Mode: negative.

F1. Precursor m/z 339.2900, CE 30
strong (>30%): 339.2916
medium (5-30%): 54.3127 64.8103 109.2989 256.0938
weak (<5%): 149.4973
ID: Ion formula probably C21H39O3-. This scan alone may not settle the call. Retention time: 2.9 min.

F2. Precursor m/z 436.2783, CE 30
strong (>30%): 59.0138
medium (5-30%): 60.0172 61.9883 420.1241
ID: Ion formula C25H39O6-; adduct and structure open. What was isolated is the M+1 isotope of that ion. (p = 0.93). Retention time: 2.9 min.

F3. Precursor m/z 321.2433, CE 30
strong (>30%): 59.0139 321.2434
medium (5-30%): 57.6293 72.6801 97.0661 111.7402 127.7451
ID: Likely formula C20H34O3 ([M-H]-, ion C20H33O3-). (p = 0.81) The spectrum may be mixed. Retention time: 2.9 min.
Peaks:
  59.0139 C2H3O2-
  97.0661 C6H9O-
  321.2434 C20H33O3- precursor

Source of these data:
Organism: Caenorhabditis elegans
MS platform: Thermo Orbitrap ID-X Tribrid
Study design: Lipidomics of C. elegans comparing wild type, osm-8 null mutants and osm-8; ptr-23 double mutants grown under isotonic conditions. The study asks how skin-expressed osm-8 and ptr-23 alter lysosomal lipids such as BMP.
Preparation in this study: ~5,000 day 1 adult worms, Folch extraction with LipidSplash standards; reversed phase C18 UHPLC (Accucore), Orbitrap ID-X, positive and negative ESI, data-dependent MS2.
Medium: NGM plates with OP50, 51 mM NaCl
Time: day 1 adult
Genotype: wild type
Method: negative mode lipidomics, C18
Material: whole worms (day 1 adults)
Project: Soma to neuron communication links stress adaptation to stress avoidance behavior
